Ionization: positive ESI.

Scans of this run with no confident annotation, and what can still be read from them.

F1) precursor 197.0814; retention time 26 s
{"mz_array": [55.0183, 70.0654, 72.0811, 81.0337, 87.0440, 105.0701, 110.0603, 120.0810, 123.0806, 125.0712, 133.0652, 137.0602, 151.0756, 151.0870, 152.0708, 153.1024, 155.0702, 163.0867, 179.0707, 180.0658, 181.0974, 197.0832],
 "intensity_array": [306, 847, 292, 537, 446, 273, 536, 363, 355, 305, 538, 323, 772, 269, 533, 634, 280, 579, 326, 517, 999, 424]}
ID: Neutral losses: H2O to 179.0707, CH2O2 to 151.0756, CH2O2 + H2O to 133.0652, C2H2O3 to 123.0806. Low-mass fragments fit 155.0702 C8H11O3+, 152.0708 C8H10NO2+, 151.0870 C8H11N2O+, 151.0756 C9H11O2+, 137.0602 C8H9O2+, 125.0712 C6H9N2O+, 123.0806 C8H11O+, 120.0810 C8H10N+, 105.0701 C8H9+, 87.0440 C4H7O2+, 81.0337 C5H5O+, 55.0183 C3H3O+. Commonly read as 120.0810 (phenylalanine immonium), though other structures fit. Formula: undetermined. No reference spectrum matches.

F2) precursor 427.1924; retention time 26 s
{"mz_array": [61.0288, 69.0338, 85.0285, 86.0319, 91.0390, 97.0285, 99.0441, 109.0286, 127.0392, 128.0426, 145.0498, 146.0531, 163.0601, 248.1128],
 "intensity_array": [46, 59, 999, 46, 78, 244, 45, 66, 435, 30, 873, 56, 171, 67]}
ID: Tentatively Linustatin, CC(C)(C#N)OC1OC(COC2OC(CO)C(O)C(O)C2O)C(O)C(O)C1O or a related isomer (C16H27NO11, [M+NH4]+). Likely class: Organooxygen compounds.
Peak formulas, by exact mass: 61.0288 C2H5O2+ | 69.0338 C4H5O+ | 85.0285 C4H5O2+ | 91.0390 C3H7O3+ | 97.0285 C5H5O2+ | 99.0441 C5H7O2+ | 109.0286 C6H5O2+ | 127.0392 C6H7O3+ | 145.0498 C6H9O4+ | 163.0601 C6H11O5+ | 248.1128 C10H18NO6+
Chance of each structure for C16H27NO11 [M+NH4]+: Linustatin, CC(C)(C#N)OC1OC(COC2OC(CO)C(O)C(O)C2O)C(O)C(O)C1O (41%) | CC(C)(C#N)OC1OC(CO)C(OC2OC(CO)C(O)C(O)C2O)C(O)C1O (in silico) (3%) | other (56%)

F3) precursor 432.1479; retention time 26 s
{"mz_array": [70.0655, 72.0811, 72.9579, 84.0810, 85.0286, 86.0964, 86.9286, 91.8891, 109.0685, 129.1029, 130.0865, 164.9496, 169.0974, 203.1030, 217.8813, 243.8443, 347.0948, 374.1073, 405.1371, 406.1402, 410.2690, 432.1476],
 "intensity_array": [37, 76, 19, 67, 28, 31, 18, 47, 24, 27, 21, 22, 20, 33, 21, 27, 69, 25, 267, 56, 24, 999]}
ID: Tentative composition C16H27NNaO11+.
Peak formulas, by exact mass: 70.0655 C4H8N+ | 72.0811 C4H10N+ | 84.0810 C5H10N+ | 85.0286 C4H5O2+ | 86.0964 C5H12N+ | 130.0865 C6H12NO2+ | 347.0948 C12H20NaO10+ (C4H7NO lost) | 374.1073 C13H21NNaO10+ (C3H6O lost) | 405.1371 C15H26NaO11+ (HCN lost) | 432.1476 precursor

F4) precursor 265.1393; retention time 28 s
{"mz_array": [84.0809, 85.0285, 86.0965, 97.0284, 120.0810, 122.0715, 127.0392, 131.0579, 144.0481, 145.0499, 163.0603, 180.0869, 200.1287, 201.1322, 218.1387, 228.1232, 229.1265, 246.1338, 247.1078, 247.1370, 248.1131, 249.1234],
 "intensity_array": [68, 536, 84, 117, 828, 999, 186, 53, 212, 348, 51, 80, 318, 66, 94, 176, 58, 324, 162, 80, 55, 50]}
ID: Tentative composition C10H21N2O6+. Another ion of the same compound would help confirm this.

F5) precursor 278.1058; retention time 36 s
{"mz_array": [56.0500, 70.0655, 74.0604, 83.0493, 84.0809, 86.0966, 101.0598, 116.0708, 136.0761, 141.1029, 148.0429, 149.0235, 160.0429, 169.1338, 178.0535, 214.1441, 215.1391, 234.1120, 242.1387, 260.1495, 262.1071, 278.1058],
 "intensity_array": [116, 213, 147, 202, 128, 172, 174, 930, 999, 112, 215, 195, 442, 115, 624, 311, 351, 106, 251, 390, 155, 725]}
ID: C11H20NO5S+; most likely C11H19NO5S as [M+H]+. No structure assigned.
Peak formulas, by exact mass: 56.0500 C3H6N+ | 70.0655 C4H8N+ | 74.0604 C3H8NO+ | 83.0493 C5H7O+ | 84.0809 C5H10N+ | 86.0966 C5H12N+ | 101.0598 C5H9O2+ | 116.0708 C5H10NO2+ | 136.0761 C8H10NO+ | 148.0429 C5H10NO2S+ | 149.0235 C8H5O3+ | 160.0429 C6H10NO2S+ | 178.0535 C6H12NO3S+ | 214.1441 C11H20NO3+ (O2S lost) | 278.1058 precursor

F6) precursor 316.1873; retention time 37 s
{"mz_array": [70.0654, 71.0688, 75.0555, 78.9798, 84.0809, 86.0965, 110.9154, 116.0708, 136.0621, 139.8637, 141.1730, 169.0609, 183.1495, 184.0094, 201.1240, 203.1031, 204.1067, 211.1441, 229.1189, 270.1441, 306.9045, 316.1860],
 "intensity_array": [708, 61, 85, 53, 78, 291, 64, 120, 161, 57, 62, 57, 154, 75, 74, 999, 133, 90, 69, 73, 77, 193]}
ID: Tentative composition C14H26N3O5+.
Peak formulas, by exact mass: 70.0654 C4H8N+ | 75.0555 C2H7N2O+ | 84.0809 C5H10N+ | 86.0965 C5H12N+ | 116.0708 C5H10NO2+ | 169.0609 C7H9N2O3+ | 183.1495 C10H19N2O+ | 201.1240 C9H17N2O3+ | 203.1031 C8H15N2O4+ | 211.1441 C11H19N2O2+ | 229.1189 C10H17N2O4+ (C4H9NO lost) | 316.1860 precursor

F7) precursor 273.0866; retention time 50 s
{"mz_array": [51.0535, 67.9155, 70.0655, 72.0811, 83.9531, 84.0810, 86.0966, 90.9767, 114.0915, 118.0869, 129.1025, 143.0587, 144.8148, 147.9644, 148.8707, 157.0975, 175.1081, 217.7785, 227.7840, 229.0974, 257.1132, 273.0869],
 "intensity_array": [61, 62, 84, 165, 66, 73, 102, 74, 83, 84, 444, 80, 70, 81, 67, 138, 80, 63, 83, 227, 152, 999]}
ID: Neutral losses: CO2 to 229.0974. Low-mass fragments fit 129.1025 C6H13N2O+, 118.0869 C5H12NO2+, 114.0915 C6H12NO+, 86.0966 C5H12N+, 84.0810 C5H10N+, 72.0811 C4H10N+, 70.0655 C4H8N+. Commonly read as 86.0966 (leucine or isoleucine immonium), 84.0810 (lysine or pipecolate immonium), 70.0655 (proline immonium), though other structures fit. Tentative formulas, best first: C14H13N2O4+ (47% of fragment height). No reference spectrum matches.

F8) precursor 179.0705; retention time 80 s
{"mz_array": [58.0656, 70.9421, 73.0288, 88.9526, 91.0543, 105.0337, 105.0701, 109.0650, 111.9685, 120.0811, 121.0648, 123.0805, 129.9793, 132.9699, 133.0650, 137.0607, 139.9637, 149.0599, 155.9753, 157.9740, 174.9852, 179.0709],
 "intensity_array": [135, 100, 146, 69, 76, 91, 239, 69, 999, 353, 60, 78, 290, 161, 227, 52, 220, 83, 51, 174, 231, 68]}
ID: Neutral losses: CH2O2 to 133.0650, C2H2O3 to 105.0701. Low-mass fragments fit 123.0805 C8H11O+, 121.0648 C8H9O+, 109.0650 C7H9O+, 105.0701 C8H9+, 91.0543 C7H7+, 73.0288 C3H5O2+, 58.0656 C3H8N+. Formula: undetermined. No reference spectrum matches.

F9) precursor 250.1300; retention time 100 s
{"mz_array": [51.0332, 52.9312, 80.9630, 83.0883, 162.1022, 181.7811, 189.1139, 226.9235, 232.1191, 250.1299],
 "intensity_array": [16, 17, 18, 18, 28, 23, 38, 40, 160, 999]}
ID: Neutral losses: H2O to 232.1191. Formula: undetermined. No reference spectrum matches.

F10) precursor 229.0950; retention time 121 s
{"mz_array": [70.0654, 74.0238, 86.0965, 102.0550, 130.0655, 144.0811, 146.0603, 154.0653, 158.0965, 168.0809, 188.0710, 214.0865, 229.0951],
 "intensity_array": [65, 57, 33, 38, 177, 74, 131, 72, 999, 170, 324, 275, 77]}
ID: Likely Phenylethylmalonamide, CCC(C(N)=O)(C(N)=O)c1ccccc1 (C11H14N2O2, [M+Na]+). Likely class: Benzene and substituted derivatives. Another ion of the same compound would help confirm this.
Peak formulas, by exact mass: 70.0654 C4H8N+ | 74.0238 C2H4NO2+ | 130.0655 C9H8N+ (C2H6NNaO2 lost) | 144.0811 C10H10N+ (CH4NNaO2 lost) | 146.0603 C9H8NO+ (C2H6NNaO lost) | 154.0653 C11H8N+ (H6NNaO2 lost) | 158.0965 C11H12N+ (H2NNaO2 lost) | 188.0710 C11H10NO2+ (H4NNa lost) | 229.0951 precursor

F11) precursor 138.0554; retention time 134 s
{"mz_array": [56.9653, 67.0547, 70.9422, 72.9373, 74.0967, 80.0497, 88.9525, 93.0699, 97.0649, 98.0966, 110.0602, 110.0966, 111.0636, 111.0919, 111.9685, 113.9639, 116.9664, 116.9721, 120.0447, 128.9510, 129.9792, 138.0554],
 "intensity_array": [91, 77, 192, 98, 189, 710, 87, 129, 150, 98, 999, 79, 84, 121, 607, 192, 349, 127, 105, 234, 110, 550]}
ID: Ion formula C7H8NO2+; adduct and structure open.

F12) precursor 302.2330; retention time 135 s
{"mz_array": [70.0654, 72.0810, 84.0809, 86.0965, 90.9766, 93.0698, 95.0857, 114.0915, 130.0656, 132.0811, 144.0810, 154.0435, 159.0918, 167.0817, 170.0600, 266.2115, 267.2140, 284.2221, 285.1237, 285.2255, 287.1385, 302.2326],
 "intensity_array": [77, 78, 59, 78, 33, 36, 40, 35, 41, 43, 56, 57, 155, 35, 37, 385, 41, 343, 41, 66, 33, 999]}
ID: Tentative composition C16H32NO4+.
Peak formulas, by exact mass: 70.0654 C4H8N+ | 72.0810 C4H10N+ | 84.0809 C5H10N+ | 86.0965 C5H12N+ | 93.0698 C7H9+ | 95.0857 C7H11+ | 114.0915 C6H12NO+ | 130.0656 C9H8N+ | 132.0811 C9H10N+ | 144.0810 C10H10N+ | 266.2115 C16H28NO2+ (2 H2O lost) | 284.2221 C16H30NO3+ (H2O lost) | 302.2326 precursor

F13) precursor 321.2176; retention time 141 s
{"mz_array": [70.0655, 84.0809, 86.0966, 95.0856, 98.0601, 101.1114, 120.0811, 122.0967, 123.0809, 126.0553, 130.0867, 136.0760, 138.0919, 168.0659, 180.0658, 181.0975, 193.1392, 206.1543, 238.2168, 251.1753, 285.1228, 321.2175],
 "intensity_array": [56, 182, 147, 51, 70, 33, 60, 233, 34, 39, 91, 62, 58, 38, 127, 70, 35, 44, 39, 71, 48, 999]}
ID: Tentative composition C18H29N2O3+.
Peak formulas, by exact mass: 70.0655 C4H8N+ | 84.0809 C5H10N+ | 86.0966 C5H12N+ | 95.0856 C7H11+ | 98.0601 C5H8NO+ | 120.0811 C8H10N+ | 122.0967 C8H12N+ | 123.0809 C8H11O+ | 126.0553 C6H8NO2+ | 130.0867 C6H12NO2+ | 136.0760 C8H10NO+ | 138.0919 C8H12NO+ | 168.0659 C8H10NO3+ | 180.0658 C9H10NO3+ | 181.0975 C9H13N2O2+ | 206.1543 C13H20NO+ | 238.2168 C15H28NO+ (C3HNO2 lost) | 251.1753 C14H23N2O2+ (C4H6O lost) | 321.2175 precursor

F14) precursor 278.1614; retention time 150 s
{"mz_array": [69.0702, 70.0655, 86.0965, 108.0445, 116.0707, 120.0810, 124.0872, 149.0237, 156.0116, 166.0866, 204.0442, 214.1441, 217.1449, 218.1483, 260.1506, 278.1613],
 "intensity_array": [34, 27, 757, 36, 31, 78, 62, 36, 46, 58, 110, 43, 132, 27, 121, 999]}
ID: Neutral losses: H2O to 260.1506. Low-mass fragments fit 124.0872 C6H10N3+, 120.0810 C8H10N+, 86.0965 C5H12N+. Commonly read as 86.0965 (leucine or isoleucine immonium), though other structures fit. Tentative formulas, best first: C13H20N5O2+ (66% of fragment height). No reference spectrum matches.

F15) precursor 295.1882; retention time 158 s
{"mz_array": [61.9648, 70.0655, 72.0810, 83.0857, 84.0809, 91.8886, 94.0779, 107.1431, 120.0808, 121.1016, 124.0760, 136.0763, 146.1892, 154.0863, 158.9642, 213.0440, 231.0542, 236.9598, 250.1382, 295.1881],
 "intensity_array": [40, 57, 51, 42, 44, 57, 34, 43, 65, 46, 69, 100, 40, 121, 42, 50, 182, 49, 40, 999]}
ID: Low-mass fragments fit 120.0808 C8H10N+, 84.0809 C5H10N+, 83.0857 C6H11+, 72.0810 C4H10N+, 70.0655 C4H8N+. Commonly read as 120.0808 (phenylalanine immonium), 84.0809 (lysine or pipecolate immonium), 70.0655 (proline immonium), though other structures fit. Formula: undetermined. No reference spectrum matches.

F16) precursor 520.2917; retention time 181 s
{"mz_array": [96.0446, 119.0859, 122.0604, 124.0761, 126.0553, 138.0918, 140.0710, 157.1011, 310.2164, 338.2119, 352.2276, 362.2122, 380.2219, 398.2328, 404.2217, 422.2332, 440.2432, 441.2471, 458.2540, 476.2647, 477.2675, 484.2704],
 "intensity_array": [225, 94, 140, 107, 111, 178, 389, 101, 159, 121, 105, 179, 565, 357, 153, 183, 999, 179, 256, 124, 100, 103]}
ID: Neutral losses: 2 H2O to 484.2704. Low-mass fragments fit 157.1011 C12H13+, 140.0710 C7H10NO2+, 138.0918 C8H12NO+, 126.0553 C6H8NO2+, 124.0761 C7H10NO+, 122.0604 C7H8NO+, 119.0859 C9H11+, 96.0446 C5H6NO+. Formula: undetermined. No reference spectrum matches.

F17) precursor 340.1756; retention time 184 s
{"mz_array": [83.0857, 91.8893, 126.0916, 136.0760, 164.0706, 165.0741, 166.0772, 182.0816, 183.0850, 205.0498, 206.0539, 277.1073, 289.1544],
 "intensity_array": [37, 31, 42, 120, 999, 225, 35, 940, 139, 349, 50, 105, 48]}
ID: Low-mass fragments fit 136.0760 C8H10NO+. Tentative formulas, best first: C17H26NO6+ (55% of fragment height). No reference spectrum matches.

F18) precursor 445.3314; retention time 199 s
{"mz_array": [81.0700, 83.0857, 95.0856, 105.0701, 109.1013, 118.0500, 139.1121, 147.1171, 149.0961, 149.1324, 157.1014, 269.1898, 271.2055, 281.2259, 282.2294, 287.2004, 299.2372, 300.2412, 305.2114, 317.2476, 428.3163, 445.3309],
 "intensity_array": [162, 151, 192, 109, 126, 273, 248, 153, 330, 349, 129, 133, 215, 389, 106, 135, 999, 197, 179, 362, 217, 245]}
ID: Tentative composition C28H45O4+.
Peak formulas, by exact mass: 81.0700 C6H9+ | 83.0857 C6H11+ | 95.0856 C7H11+ | 105.0701 C8H9+ | 109.1013 C8H13+ | 139.1121 C9H15O+ | 147.1171 C11H15+ | 149.0961 C10H13O+ | 149.1324 C11H17+ | 157.1014 C12H13+ | 269.1898 C19H25O+ | 271.2055 C19H27O+ | 281.2259 C21H29+ | 287.2004 C19H27O2+ | 299.2372 C21H31O+ | 305.2114 C19H29O3+ | 317.2476 C21H33O2+ | 445.3309 precursor
Chance of each structure for C28H44O4 [M+H]+: CC(C)C(C)C=CC(C)C1CCC2C1(C)CCC13OC21C(O)C1OC12CC(O)CCC23C (10%) | other (90%)

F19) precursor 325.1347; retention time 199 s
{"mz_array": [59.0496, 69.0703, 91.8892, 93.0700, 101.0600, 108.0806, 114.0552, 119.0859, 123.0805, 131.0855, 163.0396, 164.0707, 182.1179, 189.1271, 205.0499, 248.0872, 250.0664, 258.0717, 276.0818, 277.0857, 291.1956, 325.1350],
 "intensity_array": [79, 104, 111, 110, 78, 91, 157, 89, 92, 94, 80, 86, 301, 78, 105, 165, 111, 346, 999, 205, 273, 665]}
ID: Tentative composition C19H18FN2O2+. Likely class: Benzene and substituted derivatives.
Peak formulas, by exact mass: 59.0496 C3H7O+ | 69.0703 C5H9+ | 93.0700 C7H9+ | 101.0600 C5H9O2+ | 108.0806 C7H10N+ | 114.0552 C5H8NO2+ | 123.0805 C8H11O+ | 131.0855 C10H11+ | 164.0707 C9H10NO2+ | 248.0872 C17H11FN+ (C2H7NO2 lost) | 250.0664 C16H9FNO+ (C3H9NO lost) | 258.0717 C18H9FN+ (CH9NO2 lost) | 276.0818 C18H11FNO+ (CH7NO lost) | 325.1350 precursor

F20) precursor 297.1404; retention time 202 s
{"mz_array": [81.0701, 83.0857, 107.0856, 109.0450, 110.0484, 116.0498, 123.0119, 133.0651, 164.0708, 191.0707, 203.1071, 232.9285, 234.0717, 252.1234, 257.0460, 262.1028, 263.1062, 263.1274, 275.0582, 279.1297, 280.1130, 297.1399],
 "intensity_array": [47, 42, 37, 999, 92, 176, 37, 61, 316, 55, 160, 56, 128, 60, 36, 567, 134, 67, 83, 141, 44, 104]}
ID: Likely Didesmethyl-citalopram, N#Cc1ccc2c(c1)COC2(CCCN)c1ccc(F)cc1 or a close isomer (C18H17FN2O, [M+H]+).
Peak formulas, by exact mass: 81.0701 C6H9+ | 83.0857 C6H11+ | 109.0450 C7H6F+ | 116.0498 C8H6N+ | 133.0651 C9H9O+ | 234.0717 C16H9FN+ (C2H9NO lost) | 262.1028 C18H13FN+ (H2O + NH3 lost) | 279.1297 C18H16FN2+ (H2O lost) | 280.1130 C18H15FNO+ (NH3 lost) | 297.1399 precursor
Chance of each structure for C18H17FN2O [M+H]+: Didesmethyl-citalopram, N#Cc1ccc2c(c1)COC2(CCCN)c1ccc(F)cc1 (25%) | [C-]#[N+]c1ccc2c(c1)COC2(CCCN)c1ccc(F)cc1 (5%) | other (70%)

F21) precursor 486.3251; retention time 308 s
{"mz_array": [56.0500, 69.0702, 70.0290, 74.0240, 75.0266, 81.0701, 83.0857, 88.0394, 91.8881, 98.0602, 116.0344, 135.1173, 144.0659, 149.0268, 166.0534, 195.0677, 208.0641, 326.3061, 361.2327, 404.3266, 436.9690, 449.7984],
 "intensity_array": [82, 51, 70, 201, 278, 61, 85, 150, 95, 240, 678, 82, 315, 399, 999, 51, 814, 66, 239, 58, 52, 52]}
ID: Tentative formulas, best first: C26H48NO5S+ (83% of fragment height). Assuming C26H48NO5S+: fragments: 326.3061 C20H40NO2+, 208.0641 C7H14NO4S+, 166.0534 C5H12NO3S+, 149.0268 C5H9O3S+, 144.0659 C6H10NO3+, 135.1173 C10H15+, 116.0344 C4H6NO3+, 98.0602 C5H8NO+, 88.0394 C3H6NO2+, 83.0857 C6H11+, 81.0701 C6H9+, 75.0266 C3H7S+, 74.0240 C2H4NO2+, 70.0290 C3H4NO+, 69.0702 C5H9+, 56.0500 C3H6N+. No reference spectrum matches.

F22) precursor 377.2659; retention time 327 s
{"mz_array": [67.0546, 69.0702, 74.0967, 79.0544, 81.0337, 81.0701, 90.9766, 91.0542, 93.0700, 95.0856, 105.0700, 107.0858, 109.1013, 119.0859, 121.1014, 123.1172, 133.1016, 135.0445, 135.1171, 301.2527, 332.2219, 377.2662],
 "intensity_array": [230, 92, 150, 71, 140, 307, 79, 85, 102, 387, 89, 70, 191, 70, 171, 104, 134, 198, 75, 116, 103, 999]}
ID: A weak lead: MG 18:2, C21H38O4, [M+Na]+.
Peak formulas, by exact mass: 67.0546 C5H7+ | 69.0702 C5H9+ | 79.0544 C6H7+ | 81.0337 C5H5O+ | 81.0701 C6H9+ | 91.0542 C7H7+ | 93.0700 C7H9+ | 95.0856 C7H11+ | 105.0700 C8H9+ | 107.0858 C8H11+ | 109.1013 C8H13+ | 119.0859 C9H11+ | 121.1014 C9H13+ | 123.1172 C9H15+ | 133.1016 C10H13+ | 135.0445 C8H7O2+ | 135.1171 C10H15+ | 301.2527 C21H33O+ (H5NaO3 lost) | 377.2662 precursor
